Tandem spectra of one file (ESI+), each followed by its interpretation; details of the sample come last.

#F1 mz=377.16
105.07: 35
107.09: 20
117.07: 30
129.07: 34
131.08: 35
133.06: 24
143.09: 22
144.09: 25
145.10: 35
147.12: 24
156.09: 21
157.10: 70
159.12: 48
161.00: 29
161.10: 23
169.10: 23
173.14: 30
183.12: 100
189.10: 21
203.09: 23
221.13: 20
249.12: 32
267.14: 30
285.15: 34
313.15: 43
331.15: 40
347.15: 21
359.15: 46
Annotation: Likely formula C20H24O7 ([M+H]+, ion C20H25O7+). Elutes at 2.1 min.

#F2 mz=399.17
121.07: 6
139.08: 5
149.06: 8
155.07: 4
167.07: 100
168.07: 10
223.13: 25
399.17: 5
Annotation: Likely formula C19H26O9 ([M+H]+, ion C19H27O9+). Elutes at 2.2 min.

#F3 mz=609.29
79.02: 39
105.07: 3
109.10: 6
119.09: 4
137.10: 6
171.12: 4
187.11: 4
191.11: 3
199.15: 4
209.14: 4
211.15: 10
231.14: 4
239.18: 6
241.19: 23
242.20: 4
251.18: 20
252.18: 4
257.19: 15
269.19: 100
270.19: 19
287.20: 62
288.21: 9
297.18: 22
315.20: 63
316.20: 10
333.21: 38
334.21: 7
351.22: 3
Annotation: Tentative composition C31H45O12+. Elutes at 2.4 min.

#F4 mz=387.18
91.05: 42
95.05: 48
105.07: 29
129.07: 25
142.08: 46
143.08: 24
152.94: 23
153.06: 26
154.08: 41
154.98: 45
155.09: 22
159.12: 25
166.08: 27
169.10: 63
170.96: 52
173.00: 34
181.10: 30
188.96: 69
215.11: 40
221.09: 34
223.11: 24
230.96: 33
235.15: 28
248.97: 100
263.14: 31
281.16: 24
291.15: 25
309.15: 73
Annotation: Tentative composition C22H27O6+. Elutes at 2.7 min.

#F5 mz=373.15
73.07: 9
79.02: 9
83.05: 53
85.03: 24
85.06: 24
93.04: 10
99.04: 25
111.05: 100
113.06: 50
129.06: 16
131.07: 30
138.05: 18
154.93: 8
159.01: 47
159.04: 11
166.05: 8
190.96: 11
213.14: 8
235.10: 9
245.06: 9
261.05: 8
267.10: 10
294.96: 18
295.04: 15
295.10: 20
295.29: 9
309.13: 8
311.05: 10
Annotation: Fragment formulas: 131.07 C6H11O3+, 113.06 C6H9O2+, 111.05 C6H7O2+, 85.06 C5H9O+, 85.03 C4H5O2+, 83.05 C5H7O+. Tentative composition C17H25O9+. Elutes at 2.8 min.

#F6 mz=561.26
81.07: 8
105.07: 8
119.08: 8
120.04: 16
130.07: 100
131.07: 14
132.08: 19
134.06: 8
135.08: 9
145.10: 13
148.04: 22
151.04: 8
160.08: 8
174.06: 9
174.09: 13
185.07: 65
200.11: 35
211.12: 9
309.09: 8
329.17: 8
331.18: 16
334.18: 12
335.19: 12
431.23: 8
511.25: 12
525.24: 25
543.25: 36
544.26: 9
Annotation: Tentative composition C32H37N2O7+. Elutes at 3.1 min.

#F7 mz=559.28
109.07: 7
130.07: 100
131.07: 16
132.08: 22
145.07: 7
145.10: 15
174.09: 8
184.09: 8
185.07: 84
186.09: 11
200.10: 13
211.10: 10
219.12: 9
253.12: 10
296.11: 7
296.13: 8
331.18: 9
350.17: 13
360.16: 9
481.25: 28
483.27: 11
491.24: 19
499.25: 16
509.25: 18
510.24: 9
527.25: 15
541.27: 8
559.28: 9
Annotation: Tentative composition C33H39N2O6+. Elutes at 3.3 min.

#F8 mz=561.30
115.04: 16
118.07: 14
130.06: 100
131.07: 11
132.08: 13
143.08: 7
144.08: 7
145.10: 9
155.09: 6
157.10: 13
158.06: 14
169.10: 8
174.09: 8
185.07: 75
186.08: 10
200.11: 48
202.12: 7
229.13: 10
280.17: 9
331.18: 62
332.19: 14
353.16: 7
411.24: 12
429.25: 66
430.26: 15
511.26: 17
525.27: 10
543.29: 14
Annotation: Tentative composition C33H41N2O6+. Elutes at 3.4 min.

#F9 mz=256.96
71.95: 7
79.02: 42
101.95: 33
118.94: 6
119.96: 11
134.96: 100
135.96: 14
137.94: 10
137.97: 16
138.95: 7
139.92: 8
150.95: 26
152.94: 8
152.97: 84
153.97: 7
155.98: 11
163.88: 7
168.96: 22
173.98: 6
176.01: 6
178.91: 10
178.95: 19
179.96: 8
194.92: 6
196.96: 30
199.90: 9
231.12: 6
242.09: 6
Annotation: Likely inorganic or metal-containing ion. Elutes at 3.4 min.

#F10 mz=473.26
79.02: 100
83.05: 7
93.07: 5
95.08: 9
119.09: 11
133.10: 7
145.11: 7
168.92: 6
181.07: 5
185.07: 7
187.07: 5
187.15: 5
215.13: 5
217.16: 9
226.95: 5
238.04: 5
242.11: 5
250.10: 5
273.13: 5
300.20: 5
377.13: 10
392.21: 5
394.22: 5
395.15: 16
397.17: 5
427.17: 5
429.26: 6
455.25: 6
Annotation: Tentative composition C27H37O7+. This scan alone may not settle the call. Elutes at 3.6 min.

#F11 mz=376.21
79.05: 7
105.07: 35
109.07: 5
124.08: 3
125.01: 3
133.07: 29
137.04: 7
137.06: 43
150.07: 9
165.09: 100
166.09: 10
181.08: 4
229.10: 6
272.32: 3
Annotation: Tentatively C=CCc1cc(OC)c(OC(C)Cc2ccc(O)c(OC)c2)c(OC)c1 (C21H26O5, [M+NH4]+). Likely class: Phenols. Elutes at 3.8 min.
Ranked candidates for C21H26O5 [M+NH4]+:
  0.61 C=CCc1cc(OC)c(OC(C)Cc2ccc(O)c(OC)c2)c(OC)c1
  0.39 something else

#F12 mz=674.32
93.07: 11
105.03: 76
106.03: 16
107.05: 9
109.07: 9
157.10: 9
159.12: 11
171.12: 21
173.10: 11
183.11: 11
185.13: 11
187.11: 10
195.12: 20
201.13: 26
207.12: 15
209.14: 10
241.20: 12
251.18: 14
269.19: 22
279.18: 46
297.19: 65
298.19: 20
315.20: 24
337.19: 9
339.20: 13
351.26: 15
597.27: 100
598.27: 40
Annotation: Assigned ions: 597.27 C33H41O10+, 105.03 C7H5O+. Tentative composition C35H48NO12+. Elutes at 3.9 min.

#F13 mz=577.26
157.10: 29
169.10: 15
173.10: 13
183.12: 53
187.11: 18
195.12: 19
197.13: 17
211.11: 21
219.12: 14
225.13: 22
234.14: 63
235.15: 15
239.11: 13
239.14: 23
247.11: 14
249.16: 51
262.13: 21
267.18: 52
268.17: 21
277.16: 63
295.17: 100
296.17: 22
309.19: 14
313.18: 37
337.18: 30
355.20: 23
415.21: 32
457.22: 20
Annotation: Tentative composition C30H41O11+. Elutes at 3.9 min.

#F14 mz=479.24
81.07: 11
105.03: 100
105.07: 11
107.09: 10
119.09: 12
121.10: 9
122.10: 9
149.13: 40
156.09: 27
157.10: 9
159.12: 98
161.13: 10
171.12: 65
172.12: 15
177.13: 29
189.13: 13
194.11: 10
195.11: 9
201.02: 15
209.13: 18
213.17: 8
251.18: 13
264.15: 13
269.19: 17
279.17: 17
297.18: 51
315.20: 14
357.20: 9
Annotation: Assigned ions: 171.12 C13H15+, 159.12 C12H15+, 105.03 C7H5O+. Tentative composition C29H35O6+. Elutes at 4.0 min.

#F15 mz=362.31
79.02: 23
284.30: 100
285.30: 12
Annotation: Tentative composition C23H40NO2+. This scan alone may not settle the call. Elutes at 4.9 min.

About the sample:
Instrument: Maxis II HD Bruker q-TOF
Study design: A library of pure natural product standards isolated from various species was analyzed by untargeted LC-MS/MS in positive ion mode to build spectral libraries. of 96-well plates were pooled by column, and blank runs are included.
Run type: standard
Dataset: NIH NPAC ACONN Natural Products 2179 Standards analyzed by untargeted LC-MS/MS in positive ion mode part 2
